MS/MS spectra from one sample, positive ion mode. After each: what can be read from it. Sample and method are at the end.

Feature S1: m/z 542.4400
strong (>30%): 60.045 111.080 [C7H11O+] 140.071 158.081 [C7H12NO3+] 542.443 [precursor]
medium (5-30%): 57.070 [C4H9+] 71.086 [C5H11+] 81.034 [C5H5O+] 81.070 [C6H9+] 85.101 [C6H13+] 89.060 95.049 [C6H7O+] 97.065 [C6H9O+] 97.102 [C7H13+] 99.044 [C5H7O2+] 109.101 [C8H13+] 121.101 [C9H13+] 128.071 133.086 135.080 [C9H11O+] 141.055 [C7H9O3+] 176.092 [C7H14NO4+] 195.102 [C11H15O3+] 205.122 [C13H17O2+] 209.117 [C12H17O3+] 223.097 [C12H15O4+] 223.132 [C13H19O3+] 524.434 [C31H58NO5+ loss of H2O]
Interpretation: Ion formula probably C31H60NO6+. A better scan would help confirm this. Estimated probability 0.80. Elutes at 5.8 min.

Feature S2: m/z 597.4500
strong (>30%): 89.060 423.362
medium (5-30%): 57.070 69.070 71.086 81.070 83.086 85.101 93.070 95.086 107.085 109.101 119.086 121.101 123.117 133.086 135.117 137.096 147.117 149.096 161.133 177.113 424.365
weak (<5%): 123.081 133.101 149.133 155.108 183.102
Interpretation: Small ions: 161.133 C12H17+, 147.117 C11H15+, 135.117 C10H15+, 123.117 C9H15+, 121.101 C9H13+, 119.086 C9H11+, 109.101 C8H13+, 107.085 C8H11+, 95.086 C7H11+, 93.070 C7H9+, 89.060 C4H9O2+, 85.101 C6H13+, 83.086 C6H11+, 81.070 C6H9+, 71.086 C5H11+, 69.070 C5H9+, 57.070 C4H9+. Commonly read as 89.060 (polyethylene glycol unit), though other structures fit. Formula: undetermined. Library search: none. Elutes at 5.8 min.

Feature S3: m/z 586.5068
strong (>30%): 109.101 [C8H13+] 155.107 [C9H15O2+] 173.117 [C9H17O3+]
medium (5-30%): 57.070 [C4H9+] 67.055 [C5H7+] 71.086 [C5H11+] 81.070 [C6H9+] 83.086 [C6H11+] 89.060 93.070 [C7H9+] 95.086 [C7H11+] 97.065 [C6H9O+] 97.101 [C7H13+] 107.086 [C8H11+] 109.065 [C7H9O+] 111.080 [C7H11O+] 121.101 [C9H13+] 133.101 [C10H13+] 135.117 [C10H15+] 137.096 [C9H13O+] 149.132 [C11H17+] 189.112 [C9H17O4+] 195.138 [C12H19O2+] 213.148 [C12H21O3+] 222.185 [C14H24NO+] 277.217 [C18H29O2+] 295.226 [C18H31O3+]
weak (<5%): 59.050 [C3H7O+]
Interpretation: Ion formula probably C34H68NO6+. The call may need more than this one scan. Estimated probability 0.60. Elutes at 5.8 min.

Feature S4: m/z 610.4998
strong (>30%): 293.211 [C18H29O3+] 423.362
medium (5-30%): 57.070 [C4H9+] 69.070 [C5H9+] 71.086 [C5H11+] 81.070 [C6H9+] 83.086 [C6H11+] 85.101 [C6H13+] 89.060 93.070 [C7H9+] 95.049 [C6H7O+] 95.086 [C7H11+] 97.101 [C7H13+] 107.085 [C8H11+] 109.101 [C8H13+] 119.086 [C9H11+] 121.101 [C9H13+] 147.117 [C11H15+] 149.133 [C11H17+] 151.112 [C10H15O+] 163.112 [C11H15O+] 170.118 [C9H16NO2+] 223.133 [C13H19O3+] 275.200 [C18H27O2+] 282.279 [C18H36NO+] 294.214 310.310 [C20H40NO+] 424.367
Interpretation: Ion formula probably C36H68NO6+. A better scan would help confirm this. Estimated probability 0.63. Elutes at 5.8 min.

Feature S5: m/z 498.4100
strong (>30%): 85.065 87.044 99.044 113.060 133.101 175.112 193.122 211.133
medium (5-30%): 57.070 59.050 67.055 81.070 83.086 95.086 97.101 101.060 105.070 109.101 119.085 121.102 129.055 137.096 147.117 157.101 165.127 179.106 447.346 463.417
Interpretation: Small ions: 157.101 C12H13+, 147.117 C11H15+, 133.101 C10H13+, 121.102 C9H13+, 119.085 C9H11+, 109.101 C8H13+, 105.070 C8H9+, 97.101 C7H13+, 95.086 C7H11+, 87.044 C4H7O2+, 83.086 C6H11+, 81.070 C6H9+, 67.055 C5H7+, 59.050 C3H7O+, 57.070 C4H9+. Formula: undetermined. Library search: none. Elutes at 5.8 min.

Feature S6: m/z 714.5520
strong (>30%): 262.253 [C18H32N+]
medium (5-30%): 59.050 [C3H7O+] 81.070 [C6H9+] 95.086 [C7H11+] 101.060 [C5H9O2+] 121.101 [C9H13+] 250.253 [C17H32N+] 263.256 280.263 [C18H34NO+] 516.478 [C34H62NO2+] 534.488 [C34H64NO3+]
weak (<5%): 67.055 [C5H7+] 69.070 79.054 93.070 [C7H9+] 94.065 [C6H8N+] 96.081 97.101 105.070 107.086 109.101 119.085 [C9H11+] 133.101 135.117 233.227 245.226 272.259 [C16H34NO2+] 517.482
Interpretation: C40H76NO9+; most likely C40H75NO9 as [M+H]+. No structure assigned. Estimated probability 0.93. Elutes at 5.8 min.

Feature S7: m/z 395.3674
strong (>30%): 57.070 [C4H9+] 81.070 [C6H9+] 95.086 [C7H11+] 133.101 [C10H13+] 145.101 [C11H13+] 147.117 [C11H15+] 159.117 [C12H15+] 395.368 [precursor]
medium (5-30%): 67.055 [C5H7+] 69.070 [C5H9+] 71.086 [C5H11+] 83.086 [C6H11+] 85.101 [C6H13+] 93.070 [C7H9+] 97.101 [C7H13+] 105.070 [C8H9+] 107.086 [C8H11+] 109.101 [C8H13+] 111.117 [C8H15+] 117.070 [C9H9+] 119.086 [C9H11+] 121.101 [C9H13+] 123.117 [C9H15+] 131.086 [C10H11+] 157.101 [C12H13+] 161.133 [C12H17+] 173.133 [C13H17+] 199.148 [C15H19+]
Interpretation: C29H47+; most likely C29H50O2 as [M+H-2H2O]+. No structure assigned. Likely class: Steroids and steroid derivatives. Estimated probability 0.86. Elutes at 5.8 min.

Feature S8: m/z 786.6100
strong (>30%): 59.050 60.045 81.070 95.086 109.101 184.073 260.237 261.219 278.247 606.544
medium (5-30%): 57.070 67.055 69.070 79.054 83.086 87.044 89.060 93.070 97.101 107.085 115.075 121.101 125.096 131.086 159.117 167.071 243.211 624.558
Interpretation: Neutral losses: C6H10O5 to 624.558, C6H12O6 to 606.544. Small ions: 159.117 C12H15+, 131.086 C10H11+, 121.101 C9H13+, 109.101 C8H13+, 107.085 C8H11+, 97.101 C7H13+, 95.086 C7H11+, 93.070 C7H9+, 89.060 C4H9O2+, 87.044 C4H7O2+, 83.086 C6H11+, 81.070 C6H9+, 79.054 C6H7+, 69.070 C5H9+, 67.055 C5H7+, 60.045 C2H6NO+, 59.050 C3H7O+, 57.070 C4H9+. Formula: undetermined. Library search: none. Elutes at 5.8 min.

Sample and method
Species: Homo sapiens
MS platform: Q Exactive
Material: feces
Method: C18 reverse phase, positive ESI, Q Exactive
Extract: ethanol-water (9:1)
Time: day 4
Keywords: SEED, untargeted metabolomics, fecal
Repository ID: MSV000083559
